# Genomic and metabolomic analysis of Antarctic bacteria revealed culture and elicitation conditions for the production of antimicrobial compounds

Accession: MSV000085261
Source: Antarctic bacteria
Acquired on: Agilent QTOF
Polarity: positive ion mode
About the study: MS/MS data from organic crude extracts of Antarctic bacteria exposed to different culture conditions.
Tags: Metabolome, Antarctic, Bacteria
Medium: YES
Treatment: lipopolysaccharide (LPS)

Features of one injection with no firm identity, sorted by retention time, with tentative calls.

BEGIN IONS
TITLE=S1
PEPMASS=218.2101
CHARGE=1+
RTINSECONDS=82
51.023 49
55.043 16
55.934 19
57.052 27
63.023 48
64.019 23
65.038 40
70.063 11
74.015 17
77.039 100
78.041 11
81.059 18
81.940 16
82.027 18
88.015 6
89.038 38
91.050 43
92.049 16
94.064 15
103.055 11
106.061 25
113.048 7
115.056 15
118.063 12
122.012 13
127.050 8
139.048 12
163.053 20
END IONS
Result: Tentative composition C12H28NO2+. A better scan would help confirm this.

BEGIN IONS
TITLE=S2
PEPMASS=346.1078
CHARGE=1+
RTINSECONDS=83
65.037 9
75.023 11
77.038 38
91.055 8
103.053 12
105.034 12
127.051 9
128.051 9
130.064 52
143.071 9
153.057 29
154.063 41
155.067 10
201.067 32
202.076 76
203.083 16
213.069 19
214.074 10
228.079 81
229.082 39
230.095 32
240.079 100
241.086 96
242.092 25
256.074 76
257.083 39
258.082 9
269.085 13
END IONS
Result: Reads as metal adduct ion.

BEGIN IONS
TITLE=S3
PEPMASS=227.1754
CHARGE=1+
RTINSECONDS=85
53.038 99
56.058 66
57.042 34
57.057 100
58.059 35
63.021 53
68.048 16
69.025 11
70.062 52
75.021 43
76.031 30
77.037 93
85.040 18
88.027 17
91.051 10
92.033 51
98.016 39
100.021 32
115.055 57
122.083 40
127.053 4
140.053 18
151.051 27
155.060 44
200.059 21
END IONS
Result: C12H23N2O2+; most likely C12H22N2O2 as [M+H]+. No structure assigned. A better scan would help confirm this.
Fragment ions: 53.038: C4H5+; 68.048: C4H6N+; 77.037: C6H5+; 85.040: C3H5N2O+; 91.051: C2H7N2O2+; 115.055: C9H7+
Chance of each structure for C12H22N2O2 [M+H]+: 1-N,2-N-bis(prop-2-enoxy)cyclohexane-1,2-diamine, C=CCONC1CCCCC1NOCC=C: 27%; 1-(2-aminoethylamino)-2-cyclooct-2-yn-1-yloxyethanol, NCCNC(O)COC1C#CCCCCC1: 3%; other: 70%

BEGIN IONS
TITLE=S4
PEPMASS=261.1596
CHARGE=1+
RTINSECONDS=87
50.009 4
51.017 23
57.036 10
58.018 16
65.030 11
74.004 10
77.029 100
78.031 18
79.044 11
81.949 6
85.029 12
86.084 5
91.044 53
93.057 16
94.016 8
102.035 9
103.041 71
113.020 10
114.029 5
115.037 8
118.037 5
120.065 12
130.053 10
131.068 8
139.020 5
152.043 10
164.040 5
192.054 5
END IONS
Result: Tentative composition C15H21N2O2+. A better scan would help confirm this. Some main peaks are unassigned, so the spectrum may be mixed.

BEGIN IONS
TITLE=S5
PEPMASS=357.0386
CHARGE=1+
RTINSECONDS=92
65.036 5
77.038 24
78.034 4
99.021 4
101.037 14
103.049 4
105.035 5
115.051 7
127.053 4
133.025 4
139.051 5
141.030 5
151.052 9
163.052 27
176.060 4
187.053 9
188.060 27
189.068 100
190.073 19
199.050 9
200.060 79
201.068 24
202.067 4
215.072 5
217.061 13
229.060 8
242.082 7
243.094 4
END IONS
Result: Tentative composition C21H9O6+.

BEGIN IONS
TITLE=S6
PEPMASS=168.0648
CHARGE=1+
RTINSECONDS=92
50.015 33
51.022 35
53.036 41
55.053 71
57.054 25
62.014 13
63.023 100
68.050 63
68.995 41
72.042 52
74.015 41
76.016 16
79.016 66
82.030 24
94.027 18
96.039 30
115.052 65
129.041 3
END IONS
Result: C8H10NO3+; most likely C8H9NO3 as [M+H]+. No structure assigned.
Fragment ions: 51.022: C4H3+; 55.053: C4H7+; 63.023: C5H3+; 68.050: C4H6N+; 68.995: C3HO2+ (loss of C5H9NO); 94.027: C5H4NO+ (loss of C3H6O2)

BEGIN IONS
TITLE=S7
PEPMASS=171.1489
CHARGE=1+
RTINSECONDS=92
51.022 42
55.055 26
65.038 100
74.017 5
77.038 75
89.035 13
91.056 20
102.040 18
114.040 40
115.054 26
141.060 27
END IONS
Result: C9H19N2O+; most likely C9H18N2O as [M+H]+. No structure assigned.
Fragment ions: 51.022: C4H3+; 55.055: C4H7+; 65.038: C5H5+; 77.038: C6H5+ (loss of C3H14N2O)
Chance of each structure for C9H18N2O [M+H]+: O-[[(1Z)-cycloocten-1-yl]methylamino]hydroxylamine, NONCC1=CCCCCCC1: 14%; other: 86%

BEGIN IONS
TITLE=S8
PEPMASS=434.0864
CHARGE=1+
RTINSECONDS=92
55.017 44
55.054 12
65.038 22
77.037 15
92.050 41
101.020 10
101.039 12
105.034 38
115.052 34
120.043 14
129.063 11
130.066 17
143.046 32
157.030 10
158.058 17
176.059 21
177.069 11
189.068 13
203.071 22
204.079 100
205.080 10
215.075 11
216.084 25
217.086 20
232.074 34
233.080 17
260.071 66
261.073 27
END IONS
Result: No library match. Ranked ion formulas (unconfirmed): C18H21NNaO8S+ (100% of fragment height). Low-mass fragments fit 101.039 C8H5+, 92.050 C6H6N+, 55.054 C4H7+, 55.017 C3H3O+.

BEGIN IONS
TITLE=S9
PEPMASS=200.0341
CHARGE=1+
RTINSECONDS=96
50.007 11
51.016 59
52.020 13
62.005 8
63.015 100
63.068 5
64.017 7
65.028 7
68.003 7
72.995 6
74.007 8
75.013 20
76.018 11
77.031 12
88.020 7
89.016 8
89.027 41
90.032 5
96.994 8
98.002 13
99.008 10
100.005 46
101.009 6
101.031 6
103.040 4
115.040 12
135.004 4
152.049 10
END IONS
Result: Tentative composition C11H6NO3+. A better scan would help confirm this. Some main peaks are unassigned, so the spectrum may be mixed.

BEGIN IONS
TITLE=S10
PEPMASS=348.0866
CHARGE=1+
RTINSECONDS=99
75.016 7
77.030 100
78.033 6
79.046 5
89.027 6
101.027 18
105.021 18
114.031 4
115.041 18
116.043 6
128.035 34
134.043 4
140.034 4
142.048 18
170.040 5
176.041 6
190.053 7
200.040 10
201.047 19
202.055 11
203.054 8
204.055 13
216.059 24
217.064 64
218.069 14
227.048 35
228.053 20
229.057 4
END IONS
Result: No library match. Ranked ion formulas (unconfirmed): C10H23NO8PS+ (97% of fragment height). Top candidate: [M+H]+ of C10H22NO8PS. Under C10H23NO8PS+: peaks explained: 227.048 C7H16O4PS+, 217.064 C6H18O4PS+, 190.053 C7H12NO3S+, 142.048 C6H8NO3+, 140.034 C6H6NO3+, 134.043 C4H8NO4+, 128.035 C5H6NO3+.

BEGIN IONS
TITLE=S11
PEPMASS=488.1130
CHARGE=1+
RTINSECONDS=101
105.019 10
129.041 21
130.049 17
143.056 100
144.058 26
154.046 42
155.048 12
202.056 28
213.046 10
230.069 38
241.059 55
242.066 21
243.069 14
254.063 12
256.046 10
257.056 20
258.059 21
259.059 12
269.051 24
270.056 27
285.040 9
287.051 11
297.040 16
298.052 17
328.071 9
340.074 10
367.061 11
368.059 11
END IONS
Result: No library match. Ranked ion formulas (unconfirmed): C18H22N3O13+ (100% of fragment height).

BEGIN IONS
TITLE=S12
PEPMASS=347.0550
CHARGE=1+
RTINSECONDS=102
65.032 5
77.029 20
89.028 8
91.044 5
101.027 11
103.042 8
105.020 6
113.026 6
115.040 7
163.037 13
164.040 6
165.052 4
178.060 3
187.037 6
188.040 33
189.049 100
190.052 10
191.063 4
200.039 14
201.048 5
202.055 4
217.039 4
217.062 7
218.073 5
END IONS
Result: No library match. Ranked ion formulas (unconfirmed): C12H15N2O8S+ (97% of fragment height).

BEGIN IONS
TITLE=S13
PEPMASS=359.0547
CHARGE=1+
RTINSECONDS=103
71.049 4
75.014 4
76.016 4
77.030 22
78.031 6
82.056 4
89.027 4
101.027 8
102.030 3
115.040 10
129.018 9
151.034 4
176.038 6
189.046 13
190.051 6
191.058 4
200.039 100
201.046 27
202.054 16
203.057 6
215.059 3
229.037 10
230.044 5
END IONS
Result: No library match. Ranked ion formulas (unconfirmed): C10H19N2O8S2+ (97% of fragment height). Under C10H19N2O8S2+: assigned ions: 229.037 C6H13O7S+, 189.046 C10H9N2S+, 176.038 C6H10NO3S+, 129.018 C5H5O4+, 115.040 C5H7O3+.

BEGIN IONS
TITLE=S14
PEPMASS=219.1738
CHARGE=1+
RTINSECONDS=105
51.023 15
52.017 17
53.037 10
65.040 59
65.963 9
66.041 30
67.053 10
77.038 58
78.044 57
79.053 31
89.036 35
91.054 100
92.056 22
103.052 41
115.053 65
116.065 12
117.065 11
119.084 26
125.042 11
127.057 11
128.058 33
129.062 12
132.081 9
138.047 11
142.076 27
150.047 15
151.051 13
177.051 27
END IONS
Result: The ion is C15H23O+. A better scan would help confirm this.
Fragment ions: 51.023: C4H3+; 53.037: C4H5+; 65.040: C5H5+; 67.053: C5H7+; 77.038: C6H5+; 79.053: C6H7+; 91.054: C7H7+; 103.052: C8H7+; 115.053: C9H7+; 119.084: C9H11+

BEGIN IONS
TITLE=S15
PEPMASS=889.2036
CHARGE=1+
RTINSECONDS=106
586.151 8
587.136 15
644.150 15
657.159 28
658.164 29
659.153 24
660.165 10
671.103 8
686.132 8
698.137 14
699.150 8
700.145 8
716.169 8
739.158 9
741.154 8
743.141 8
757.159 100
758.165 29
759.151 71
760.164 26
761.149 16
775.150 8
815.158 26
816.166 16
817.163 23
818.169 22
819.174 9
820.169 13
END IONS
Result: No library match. Formula: undetermined. Losses from the precursor: C5H7NO3 to 760.164, C5H8O4 to 757.159.

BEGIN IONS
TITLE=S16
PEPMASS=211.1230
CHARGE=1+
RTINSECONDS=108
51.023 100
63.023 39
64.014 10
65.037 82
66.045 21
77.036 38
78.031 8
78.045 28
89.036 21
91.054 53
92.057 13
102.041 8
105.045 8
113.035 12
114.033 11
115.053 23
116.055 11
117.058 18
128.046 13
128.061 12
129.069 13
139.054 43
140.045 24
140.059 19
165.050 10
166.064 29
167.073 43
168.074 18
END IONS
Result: C14H15N2+; most likely C14H14N2 as [M+H]+. No structure assigned.
Fragment ions: 51.023: C4H3+; 63.023: C5H3+; 65.037: C5H5+; 91.054: C7H7+; 105.045: C6H5N2+; 115.053: C9H7+ (loss of C5H8N2); 129.069: C10H9+ (loss of C4H6N2); 139.054: C11H7+ (loss of C3H8N2); 166.064: C12H8N+ (loss of C2H7N)
Chance of each structure for C14H14N2 [M+H]+: N,N-diphenylaziridin-1-amine, c1ccc(N(c2ccccc2)N2CC2)cc1: 7%; 2-ethenyl-1,1-diphenylhydrazine, C=CNN(c1ccccc1)c1ccccc1: 5%; other: 88%

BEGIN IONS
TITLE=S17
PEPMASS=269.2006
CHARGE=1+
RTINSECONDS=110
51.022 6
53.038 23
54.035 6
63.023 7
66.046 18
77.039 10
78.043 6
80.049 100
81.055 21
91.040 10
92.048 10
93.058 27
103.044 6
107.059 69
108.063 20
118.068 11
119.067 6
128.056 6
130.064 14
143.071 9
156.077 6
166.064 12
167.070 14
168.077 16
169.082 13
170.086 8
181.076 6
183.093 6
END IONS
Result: [M+H]+ of C18H24N2, probably 6PPD, CC(C)CC(C)Nc1ccc(Nc2ccccc2)cc1. Likely class: Organonitrogen compounds.
Fragment ions: 51.022: C4H3+; 53.038: C4H5+; 54.035: C3H4N+; 63.023: C5H3+; 77.039: C6H5+ phenyl; 80.049: C5H6N+; 92.048: C6H6N+; 107.059: C6H7N2+; 130.064: C9H8N+
Chance of each structure for C18H24N2 [M+H]+: 6PPD, CC(C)CC(C)Nc1ccc(Nc2ccccc2)cc1: 87%; 4-N-hexan-2-yl-1-N-phenylbenzene-1,4-diamine, CCCCC(C)Nc1ccc(Nc2ccccc2)cc1: 4%; other: 9%

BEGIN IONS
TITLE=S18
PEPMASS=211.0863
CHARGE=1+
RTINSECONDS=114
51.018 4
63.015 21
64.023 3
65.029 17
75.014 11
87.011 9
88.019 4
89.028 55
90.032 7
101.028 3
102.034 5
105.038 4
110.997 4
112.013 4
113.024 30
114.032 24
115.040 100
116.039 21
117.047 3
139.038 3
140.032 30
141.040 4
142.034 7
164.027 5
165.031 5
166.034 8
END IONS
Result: Tentative composition C13H11N2O+. A better scan would help confirm this. Some main peaks are unassigned, so the spectrum may be mixed.

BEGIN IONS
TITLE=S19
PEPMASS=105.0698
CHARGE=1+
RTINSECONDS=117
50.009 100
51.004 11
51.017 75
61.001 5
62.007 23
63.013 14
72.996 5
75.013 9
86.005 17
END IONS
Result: The ion is C8H9+. Some main peaks are unassigned, so the spectrum may be mixed.
